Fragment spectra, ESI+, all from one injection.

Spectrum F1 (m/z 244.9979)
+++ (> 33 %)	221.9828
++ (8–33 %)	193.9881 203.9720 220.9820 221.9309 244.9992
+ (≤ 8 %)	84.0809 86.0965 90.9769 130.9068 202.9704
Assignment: Likely inorganic or metal-containing ion. RT 0.6 min.

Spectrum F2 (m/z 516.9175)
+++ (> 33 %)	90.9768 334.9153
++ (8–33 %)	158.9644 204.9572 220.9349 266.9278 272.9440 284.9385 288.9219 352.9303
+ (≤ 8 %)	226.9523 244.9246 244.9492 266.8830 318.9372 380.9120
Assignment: Likely inorganic or metal-containing ion. RT 0.6 min.

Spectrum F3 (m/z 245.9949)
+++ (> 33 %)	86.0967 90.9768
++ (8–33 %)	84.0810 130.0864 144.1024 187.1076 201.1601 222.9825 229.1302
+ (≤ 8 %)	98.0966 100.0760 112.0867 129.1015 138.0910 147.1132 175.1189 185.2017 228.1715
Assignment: Unassigned. RT 0.6 min.

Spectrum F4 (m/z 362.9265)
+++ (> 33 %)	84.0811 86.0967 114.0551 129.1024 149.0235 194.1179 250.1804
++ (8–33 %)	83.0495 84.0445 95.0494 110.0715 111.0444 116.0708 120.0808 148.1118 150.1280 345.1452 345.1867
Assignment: Likely inorganic or metal-containing ion. This scan alone may not settle the call. RT 0.6 min.

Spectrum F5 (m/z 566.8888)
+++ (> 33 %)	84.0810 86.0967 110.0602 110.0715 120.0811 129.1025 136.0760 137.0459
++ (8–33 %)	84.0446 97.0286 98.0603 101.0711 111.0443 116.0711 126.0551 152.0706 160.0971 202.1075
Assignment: Likely inorganic or metal-containing ion. This scan alone may not settle the call. RT 0.7 min.

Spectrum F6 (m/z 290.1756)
+++ (> 33 %)	290.1759 [C17H24NO3+ precursor]
+ (≤ 8 %)	84.0810 [C5H10N+] 97.0648 [C6H9O+] 99.0442 [C5H7O2+] 109.0652 [C7H9O+] 137.0600 [C8H9O2+] 138.0550 [C7H8NO2+] 144.0659 [C6H10NO3+] 165.0550 [C9H9O3+] 216.1379 [C14H18NO+ (C3H6O2 lost)] 230.1173 [C14H16NO2+ (C3H8O lost)] 230.1551 [C15H20NO+ (C2H4O2 lost)] 231.1126 244.1709 245.1292 272.1357 272.1660 273.1232
Assignment: Best ion formula, uncertain: C17H24NO3+. RT 0.7 min.

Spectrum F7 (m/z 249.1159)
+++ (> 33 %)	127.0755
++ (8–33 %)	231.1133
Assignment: Low-mass fragments fit 127.0755 C7H11O2+. Tentative formulas, best first: C11H21O4S+ (score 0.14, explains 47%). RT 0.8 min.

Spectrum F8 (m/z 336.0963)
+++ (> 33 %)	75.0444 [C3H7O2+] 93.0549 [C3H9O3+] 191.0011 [C6H7O5S+]
++ (8–33 %)	81.0338 [C5H5O+] 99.0442 [C5H7O2+] 104.1071 109.0288 [C6H5O2+] 127.0394 [C6H7O3+] 209.0114 [C6H9O6S+] 265.0377 [C9H13O7S+ (H9NO3 lost)]
+ (≤ 8 %)	85.0286 [C4H5O2+] 97.0286 [C5H5O2+] 110.0815 176.0917 [C7H14NO4+] 276.8872 291.1339 318.1448 319.1594
Assignment: Tentatively O=S(=O)(O)CC1OC(OCC(O)CO)C(O)C(O)C1O or a related isomer (C9H18O10S, [M+NH4]+). Class: Glycerolipids. RT 0.8 min.
Candidates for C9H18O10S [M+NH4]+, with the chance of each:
O=S(=O)(O)CC1OC(OCC(O)CO)C(O)C(O)C1O, p=0.66
O=S(=O)(O)CC1OC(OC(CO)CO)C(O)C(O)C1O, p=0.09
not listed, p=0.25

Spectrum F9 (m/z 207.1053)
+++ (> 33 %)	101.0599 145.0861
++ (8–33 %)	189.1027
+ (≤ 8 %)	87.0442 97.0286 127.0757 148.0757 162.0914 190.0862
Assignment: Tentative formulas, best first: C9H19O3S+ (score 0.71, explains 51%). If right, neutral C9H18O3S, [M+H]+. If C9H19O3S+: peaks explained: 101.0599 C5H9O2+, 87.0442 C4H7O2+. RT 0.9 min.

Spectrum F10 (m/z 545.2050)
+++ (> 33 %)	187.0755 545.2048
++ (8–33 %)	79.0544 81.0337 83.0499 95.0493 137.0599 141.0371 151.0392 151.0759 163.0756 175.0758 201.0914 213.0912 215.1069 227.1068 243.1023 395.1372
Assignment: Tentative formulas, best first: C25H37O11S+ (score 0.75, explains 96%). If right, neutral C25H36O11S, [M+H]+. If C25H37O11S+: assigned ions: 395.1372 C16H27O9S+, 243.1023 C15H15O3+, 227.1068 C15H15O2+, 215.1069 C14H15O2+, 213.0912 C14H13O2+, 201.0914 C13H13O2+, 187.0755 C12H11O2+, 175.0758 C11H11O2+, 163.0756 C10H11O2+, 151.0759 C9H11O2+, 151.0392 C8H7O3+, 141.0371 C7H9OS+, 137.0599 C8H9O2+, 95.0493 C6H7O+, 83.0499 C5H7O+, 81.0337 C5H5O+, 79.0544 C6H7+. RT 1.2 min.

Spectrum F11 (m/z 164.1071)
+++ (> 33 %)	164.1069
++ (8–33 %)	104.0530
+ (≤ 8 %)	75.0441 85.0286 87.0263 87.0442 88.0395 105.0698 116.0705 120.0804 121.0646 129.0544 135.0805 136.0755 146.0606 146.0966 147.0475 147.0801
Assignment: Ion C10H14NO+, likely [M+H]+ of C10H13NO; structure open. RT 1.2 min.

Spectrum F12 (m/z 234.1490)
+++ (> 33 %)	234.1486 [C14H20NO2+ precursor]
++ (8–33 %)	99.0442 [C5H7O2+] 217.1079
+ (≤ 8 %)	83.0493 [C5H7O+] 97.0650 [C6H9O+] 101.0600 [C5H9O2+] 110.0602 [C6H8NO+] 111.0443 [C6H7O2+] 124.0761 [C7H10NO+] 125.0600 [C7H9O2+] 142.0865 [C7H12NO2+ (C7H8 lost)] 143.0706 152.0708 [C8H10NO2+ (C6H10 lost)] 155.0704 173.0812 184.0967 202.1080 216.1024
Assignment: Best ion formula, uncertain: C14H20NO2+. This scan alone may not settle the call. RT 1.3 min.

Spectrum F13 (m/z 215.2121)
+++ (> 33 %)	215.2122 [C12H27N2O+ precursor]
++ (8–33 %)	86.0967 [C5H12N+] 156.1386 [C9H18NO+ (C3H9N lost)]
+ (≤ 8 %)	95.0492 [C6H7O+] 100.0758 [C5H10NO+] 107.0855 [C8H11+] 109.0649 [C7H9O+] 111.0443 114.0550 122.0602 125.0965 127.0503 128.0707 139.0867 153.0909 170.0811 197.0927 198.1128
Assignment: Ion C12H27N2O+, likely [M+H]+ of C12H26N2O; structure open. RT 1.5 min.

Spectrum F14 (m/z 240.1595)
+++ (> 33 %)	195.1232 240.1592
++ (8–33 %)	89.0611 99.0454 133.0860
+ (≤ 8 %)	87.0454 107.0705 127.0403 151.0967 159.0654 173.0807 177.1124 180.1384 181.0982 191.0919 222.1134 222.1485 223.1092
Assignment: Best ion formula, uncertain: C13H22NO3+. This scan alone may not settle the call. RT 1.5 min.

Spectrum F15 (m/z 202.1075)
+++ (> 33 %)	83.0493 [C5H7O+] 86.0602 [C4H8NO+] 95.0606 98.0603 [C5H8NO+] 99.0441 [C5H7O2+] 110.0602 [C6H8NO+ (C3H8O3 lost)] 111.0442 [C6H7O2+ (C3H9NO2 lost)] 111.0554 124.0758 [C7H10NO+ (C2H6O3 lost)] 125.0600 [C7H9O2+ (C2H7NO2 lost)] 128.0707 [C6H10NO2+ (C3H6O2 lost)] 140.0708 [C7H10NO2+ (C2H6O2 lost)] 142.0864 [C7H12NO2+ (C2H4O2 lost)] 152.0706 [C8H10NO2+ (CH6O2 lost)] 170.0812 [C8H12NO3+ (CH4O lost)] 184.0973 [C9H14NO3+ (H2O lost)] 185.0551 202.1056 [C9H16NO4+ precursor]
Assignment: Composition C9H16NO4+; not identified further. RT 1.5 min.

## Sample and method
Source given for the study: Ocean Environmental Samples
MS platform: Q Exactive
Method: Q Exactive
Title: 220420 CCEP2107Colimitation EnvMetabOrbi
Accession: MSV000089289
